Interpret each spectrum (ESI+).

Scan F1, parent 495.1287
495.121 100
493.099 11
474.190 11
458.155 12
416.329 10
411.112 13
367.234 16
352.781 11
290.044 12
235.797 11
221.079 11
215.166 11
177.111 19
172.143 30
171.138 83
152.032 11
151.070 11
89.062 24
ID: By mass alone: 171.138 C10H19O2+. Elutes at 299 s.

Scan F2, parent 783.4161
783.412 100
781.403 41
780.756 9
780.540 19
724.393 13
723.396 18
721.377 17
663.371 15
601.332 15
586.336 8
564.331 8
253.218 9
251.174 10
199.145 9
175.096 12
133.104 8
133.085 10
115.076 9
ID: Neutral losses: C2H4O2 to 723.396. By mass alone: 115.076 C6H11O2+. Elutes at 397 s.

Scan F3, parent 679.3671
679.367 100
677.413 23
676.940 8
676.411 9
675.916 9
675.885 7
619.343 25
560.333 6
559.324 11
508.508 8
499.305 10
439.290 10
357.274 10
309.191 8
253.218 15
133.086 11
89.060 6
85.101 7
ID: Neutral losses: C2H4O2 to 619.343, C6H12O6 to 499.305. By mass alone: 89.060 C4H9O2+, 85.101 C6H13+. Commonly read as 89.060 (polyethylene glycol unit), though other structures fit. Elutes at 400 s.

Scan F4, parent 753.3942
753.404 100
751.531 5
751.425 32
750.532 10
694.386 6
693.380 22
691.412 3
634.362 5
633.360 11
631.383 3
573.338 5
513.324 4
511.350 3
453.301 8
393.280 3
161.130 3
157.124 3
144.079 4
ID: No annotation. Elutes at 406 s.

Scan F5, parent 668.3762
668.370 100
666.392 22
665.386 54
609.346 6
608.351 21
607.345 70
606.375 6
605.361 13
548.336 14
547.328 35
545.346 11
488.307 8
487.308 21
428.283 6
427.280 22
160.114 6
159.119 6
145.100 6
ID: By mass alone: 145.100 C11H13+. Elutes at 409 s.

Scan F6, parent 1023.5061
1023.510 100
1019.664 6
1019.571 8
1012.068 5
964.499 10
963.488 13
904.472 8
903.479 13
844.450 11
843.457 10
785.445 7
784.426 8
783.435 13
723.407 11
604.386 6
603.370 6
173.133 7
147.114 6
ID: Ion formula probably C50H80NaO20+. This scan alone may not settle the call. Elutes at 411 s.
Peak formulas, by exact mass: m/z 1023.510 C50H80NaO20+ precursor | m/z 963.488 C48H76NaO18+ (C2H4O2 lost) | m/z 904.472 C46H73NaO16+• | m/z 723.407 C40H60NaO10+ | m/z 173.133 C13H17+
Possible structures for C50H80O20 [M+Na]+ (probability): COC1CC(OC2C(O)CC(OC3CCC4(C)C(=CCC5(O)C4CC(OC(C)=O)C4(C)C(O)(C(C)=O)CCC54O)C3)OC2C)OC(C)C1OC1CC(OC)C(OC2OC(C)C(O)C(OC)C2O)C(C)O1: 0.11 | none of these: 0.89

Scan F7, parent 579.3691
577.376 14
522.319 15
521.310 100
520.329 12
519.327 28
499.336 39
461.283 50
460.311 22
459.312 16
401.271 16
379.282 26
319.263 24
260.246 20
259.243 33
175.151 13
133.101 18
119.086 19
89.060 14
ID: By mass alone: 119.086 C9H11+, 89.060 C4H9O2+. Elutes at 414 s.

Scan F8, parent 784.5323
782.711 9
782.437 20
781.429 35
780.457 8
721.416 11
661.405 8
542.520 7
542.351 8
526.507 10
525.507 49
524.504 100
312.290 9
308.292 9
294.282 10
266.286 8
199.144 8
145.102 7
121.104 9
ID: A weak lead: PI-Cer 33:0;O3, C39H78NO12P, [M+H]+. Elutes at 415 s.
Peak formulas, by exact mass: m/z 524.504 C33H66NO3+ | m/z 312.290 C19H38NO2+ | m/z 308.292 C20H38NO+ | m/z 145.102 C11H13+

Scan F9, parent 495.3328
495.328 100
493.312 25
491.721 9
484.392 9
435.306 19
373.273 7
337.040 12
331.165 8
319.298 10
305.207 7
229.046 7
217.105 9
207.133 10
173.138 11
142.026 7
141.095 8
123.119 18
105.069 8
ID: By mass alone: 173.138 C7H17N4O+, 105.069 C8H9+. Elutes at 443 s.

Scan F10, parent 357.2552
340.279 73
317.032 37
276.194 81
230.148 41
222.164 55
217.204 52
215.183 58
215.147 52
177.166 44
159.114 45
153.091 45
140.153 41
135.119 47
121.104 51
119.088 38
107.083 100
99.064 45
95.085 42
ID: By mass alone: 95.085 C7H11+. Elutes at 473 s.

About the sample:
Sample origin: Homo sapiens
Instrument: maXis impact HD
Preparation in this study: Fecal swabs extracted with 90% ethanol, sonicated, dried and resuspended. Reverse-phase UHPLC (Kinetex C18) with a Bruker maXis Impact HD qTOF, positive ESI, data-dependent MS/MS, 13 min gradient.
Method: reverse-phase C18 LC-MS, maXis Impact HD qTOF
Material: stool (fecal swab)
Extract: 90% ethanol-water
Dataset: American Gut Phase 1 - Metabolomics
